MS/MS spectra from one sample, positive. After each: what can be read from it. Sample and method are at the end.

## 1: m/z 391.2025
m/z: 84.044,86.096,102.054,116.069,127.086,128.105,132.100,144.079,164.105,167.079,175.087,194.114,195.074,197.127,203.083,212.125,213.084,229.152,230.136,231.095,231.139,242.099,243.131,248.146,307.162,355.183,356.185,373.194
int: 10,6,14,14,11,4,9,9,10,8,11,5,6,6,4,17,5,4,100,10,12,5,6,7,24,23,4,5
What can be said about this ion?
Precursor loses 2 H2O to 355.183. Small ions: 116.069 C5H10NO2+, 102.054 C4H8NO2+, 86.096 C5H12N+. Candidate ion formulas, none certain: C16H31N4O5S+ 0.17. Retention time: 1.1 min.

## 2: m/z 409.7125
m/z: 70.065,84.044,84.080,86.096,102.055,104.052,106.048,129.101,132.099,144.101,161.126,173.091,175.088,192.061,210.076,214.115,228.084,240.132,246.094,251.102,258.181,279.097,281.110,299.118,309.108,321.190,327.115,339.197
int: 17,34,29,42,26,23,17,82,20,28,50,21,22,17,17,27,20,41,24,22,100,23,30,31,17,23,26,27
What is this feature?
Small ions: 102.055 C4H8NO2+, 86.096 C5H12N+, 84.080 C5H10N+. Possible markers: 86.096 (leucine or isoleucine immonium), 84.080 (lysine or pipecolate immonium). Retention time: 1.2 min.

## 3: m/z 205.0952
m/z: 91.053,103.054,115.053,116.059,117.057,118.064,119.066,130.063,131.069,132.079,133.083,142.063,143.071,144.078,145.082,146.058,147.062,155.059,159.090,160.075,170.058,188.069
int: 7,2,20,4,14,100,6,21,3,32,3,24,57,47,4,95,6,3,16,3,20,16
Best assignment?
Precursor loses NH3 to 188.069, H2O + NH3 to 170.058, CH2O2 to 159.090, C2H5NO2 to 130.063. Retention time: 0.9 min.

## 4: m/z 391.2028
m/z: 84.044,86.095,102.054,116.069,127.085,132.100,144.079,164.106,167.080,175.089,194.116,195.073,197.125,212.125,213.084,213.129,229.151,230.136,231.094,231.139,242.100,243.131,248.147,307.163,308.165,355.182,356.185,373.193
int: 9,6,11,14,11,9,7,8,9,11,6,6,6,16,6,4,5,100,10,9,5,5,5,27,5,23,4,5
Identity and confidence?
Precursor loses 2 H2O to 355.182. Small ions: 116.069 C5H10NO2+, 102.054 C4H8NO2+, 86.095 C5H12N+. Candidate ion formulas, none certain: C16H31N4O5S+ 0.17. Retention time: 1.1 min.

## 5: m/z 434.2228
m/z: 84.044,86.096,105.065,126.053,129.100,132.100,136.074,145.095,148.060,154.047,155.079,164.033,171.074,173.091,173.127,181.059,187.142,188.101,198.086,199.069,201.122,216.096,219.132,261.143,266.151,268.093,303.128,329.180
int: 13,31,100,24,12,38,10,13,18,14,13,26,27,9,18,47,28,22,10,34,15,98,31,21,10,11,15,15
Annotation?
C17H32N5O8+; most likely C17H31N5O8 as [M+H]+. No structure assigned. Likely class: Polypeptides. A better scan would help confirm this. Estimated probability 0.81. Retention time: 0.8 min.

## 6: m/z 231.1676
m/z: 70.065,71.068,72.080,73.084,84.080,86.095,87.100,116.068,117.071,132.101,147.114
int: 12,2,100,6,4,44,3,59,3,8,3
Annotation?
Small ions: 86.095 C5H12N+, 72.080 C4H10N+. Possible markers: 86.095 (leucine or isoleucine immonium). Retention time: 1.1 min.

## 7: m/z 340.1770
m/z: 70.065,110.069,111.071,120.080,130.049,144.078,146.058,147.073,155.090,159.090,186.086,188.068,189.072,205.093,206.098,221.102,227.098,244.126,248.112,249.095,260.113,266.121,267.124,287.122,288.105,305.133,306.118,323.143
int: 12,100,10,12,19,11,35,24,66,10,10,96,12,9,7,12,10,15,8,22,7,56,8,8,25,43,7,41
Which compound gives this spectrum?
Small ions: 70.065 C4H8N+. Retention time: 0.9 min.

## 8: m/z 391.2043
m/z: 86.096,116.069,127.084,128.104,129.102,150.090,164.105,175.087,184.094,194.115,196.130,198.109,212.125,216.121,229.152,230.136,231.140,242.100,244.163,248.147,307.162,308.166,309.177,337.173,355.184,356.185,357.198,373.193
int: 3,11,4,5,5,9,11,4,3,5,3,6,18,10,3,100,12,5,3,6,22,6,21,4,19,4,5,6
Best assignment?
Precursor loses 2 H2O to 355.184. C17H31N2O8+; most likely C17H30N2O8 as [M+H]+. No structure assigned. Retention time: 1.0 min.

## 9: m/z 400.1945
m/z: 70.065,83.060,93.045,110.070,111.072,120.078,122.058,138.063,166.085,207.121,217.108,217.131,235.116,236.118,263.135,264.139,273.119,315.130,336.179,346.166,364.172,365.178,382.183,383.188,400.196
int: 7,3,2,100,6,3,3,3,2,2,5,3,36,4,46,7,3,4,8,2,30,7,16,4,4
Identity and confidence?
Precursor loses H2O to 382.183, 2 H2O to 364.172. Small ions: 70.065 C4H8N+. Retention time: 1.0 min.

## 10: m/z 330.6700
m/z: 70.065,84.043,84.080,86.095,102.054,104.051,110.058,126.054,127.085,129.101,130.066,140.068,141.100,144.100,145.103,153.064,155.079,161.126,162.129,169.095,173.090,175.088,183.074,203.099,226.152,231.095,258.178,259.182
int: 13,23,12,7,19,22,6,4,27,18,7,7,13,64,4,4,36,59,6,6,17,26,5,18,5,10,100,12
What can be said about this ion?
Small ions: 102.054 C4H8NO2+, 84.080 C5H10N+, 70.065 C4H8N+. Retention time: 1.0 min.

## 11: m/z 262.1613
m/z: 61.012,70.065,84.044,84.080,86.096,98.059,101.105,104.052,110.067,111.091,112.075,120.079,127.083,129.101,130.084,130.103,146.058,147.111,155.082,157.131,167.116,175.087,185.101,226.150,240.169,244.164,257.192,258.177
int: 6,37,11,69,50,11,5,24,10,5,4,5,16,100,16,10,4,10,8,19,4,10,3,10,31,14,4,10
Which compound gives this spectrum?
Small ions: 86.096 C5H12N+, 84.080 C5H10N+, 70.065 C4H8N+. Possible markers: 86.096 (leucine or isoleucine immonium), 84.080 (lysine or pipecolate immonium), 70.065 (proline immonium). Retention time: 0.8 min.

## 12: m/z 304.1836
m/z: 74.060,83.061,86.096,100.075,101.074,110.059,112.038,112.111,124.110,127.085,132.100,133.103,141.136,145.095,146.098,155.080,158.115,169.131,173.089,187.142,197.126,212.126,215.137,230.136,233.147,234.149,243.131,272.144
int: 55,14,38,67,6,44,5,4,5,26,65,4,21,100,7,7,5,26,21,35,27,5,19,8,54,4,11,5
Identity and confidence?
Small ions: 86.096 C5H12N+, 83.061 C4H7N2+, 74.060 C3H8NO+. Possible markers: 86.096 (leucine or isoleucine immonium). Retention time: 1.0 min.

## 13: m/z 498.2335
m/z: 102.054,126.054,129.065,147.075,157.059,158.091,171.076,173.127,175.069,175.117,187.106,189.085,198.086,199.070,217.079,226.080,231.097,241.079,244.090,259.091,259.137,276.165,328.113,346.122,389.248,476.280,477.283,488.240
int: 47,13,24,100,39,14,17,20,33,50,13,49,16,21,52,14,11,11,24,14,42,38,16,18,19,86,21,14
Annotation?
Small ions: 147.075 C5H11N2O3+, 102.054 C4H8NO2+. Retention time: 0.8 min.

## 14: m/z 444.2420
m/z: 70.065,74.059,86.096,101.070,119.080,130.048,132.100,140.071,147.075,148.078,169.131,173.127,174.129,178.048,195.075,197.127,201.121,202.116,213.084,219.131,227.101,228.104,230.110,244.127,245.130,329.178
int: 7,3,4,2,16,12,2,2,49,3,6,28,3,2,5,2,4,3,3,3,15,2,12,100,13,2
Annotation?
Assigned ions: 86.096 C5H12N+, 70.065 C4H8N+. Best ion formula, uncertain: C19H34N5O7+. Estimated probability 0.57. Retention time: 1.0 min.

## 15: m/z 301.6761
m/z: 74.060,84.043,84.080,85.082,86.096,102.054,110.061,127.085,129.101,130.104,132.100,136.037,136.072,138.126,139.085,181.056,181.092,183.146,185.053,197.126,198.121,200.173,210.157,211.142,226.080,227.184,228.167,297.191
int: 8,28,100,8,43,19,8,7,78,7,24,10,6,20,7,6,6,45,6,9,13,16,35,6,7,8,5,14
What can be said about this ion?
Small ions: 86.096 C5H12N+, 84.080 C5H10N+, 74.060 C3H8NO+. Possible markers: 86.096 (leucine or isoleucine immonium), 84.080 (lysine or pipecolate immonium). Retention time: 1.1 min.

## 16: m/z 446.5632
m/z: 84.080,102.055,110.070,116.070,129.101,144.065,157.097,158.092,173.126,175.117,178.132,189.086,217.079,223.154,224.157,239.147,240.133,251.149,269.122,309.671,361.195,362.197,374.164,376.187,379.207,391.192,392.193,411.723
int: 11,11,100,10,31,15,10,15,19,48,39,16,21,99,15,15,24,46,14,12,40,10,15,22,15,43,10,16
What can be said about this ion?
Small ions: 116.070 C5H10NO2+, 102.055 C4H8NO2+, 84.080 C5H10N+. Retention time: 0.8 min.

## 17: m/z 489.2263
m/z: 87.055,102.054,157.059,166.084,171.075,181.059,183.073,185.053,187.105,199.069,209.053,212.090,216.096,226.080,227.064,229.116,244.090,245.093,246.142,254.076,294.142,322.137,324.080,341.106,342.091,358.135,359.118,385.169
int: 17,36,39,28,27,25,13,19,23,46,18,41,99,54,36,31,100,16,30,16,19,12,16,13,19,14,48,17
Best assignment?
Assigned ions: 359.118 C13H19N4O8+, 102.054 C4H8NO2+. [M+H]+ of C19H32N6O9; a weak lead is CCC(C)C(NC(=O)C(CC(N)=O)NC(=O)C(CCC(=O)O)NC(=O)C(N)CC(N)=O)C(=O)O or something close to it. Estimated probability 0.52. Retention time: 0.9 min.
Structure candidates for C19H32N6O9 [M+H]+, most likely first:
- CCC(C)C(NC(=O)C(CC(N)=O)NC(=O)C(CCC(=O)O)NC(=O)C(N)CC(N)=O)C(=O)O, p=0.25
- CC(C)CC(NC(=O)C(CC(N)=O)NC(=O)C(CCC(=O)O)NC(=O)C(N)CC(N)=O)C(=O)O (in silico), p=0.08
- none of these, p=0.67

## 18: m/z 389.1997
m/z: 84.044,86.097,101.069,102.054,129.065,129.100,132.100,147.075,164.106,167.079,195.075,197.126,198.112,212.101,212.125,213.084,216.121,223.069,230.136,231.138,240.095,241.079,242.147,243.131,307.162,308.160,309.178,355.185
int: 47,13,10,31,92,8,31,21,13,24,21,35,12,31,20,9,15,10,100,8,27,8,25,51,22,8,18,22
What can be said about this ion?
Small ions: 147.075 C5H11N2O3+, 102.054 C4H8NO2+, 86.097 C5H12N+. Retention time: 0.9 min.

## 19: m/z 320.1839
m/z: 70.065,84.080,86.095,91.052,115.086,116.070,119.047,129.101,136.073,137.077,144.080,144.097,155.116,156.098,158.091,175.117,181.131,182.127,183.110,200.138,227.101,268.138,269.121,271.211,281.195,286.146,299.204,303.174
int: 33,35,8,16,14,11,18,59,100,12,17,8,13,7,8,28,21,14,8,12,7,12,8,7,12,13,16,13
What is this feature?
Small ions: 115.086 C5H11N2O+, 84.080 C5H10N+, 70.065 C4H8N+. Possible markers: 84.080 (lysine or pipecolate immonium), 70.065 (proline immonium). Retention time: 1.2 min.

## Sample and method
Source: Mus musculus
MS platform: impact
Method: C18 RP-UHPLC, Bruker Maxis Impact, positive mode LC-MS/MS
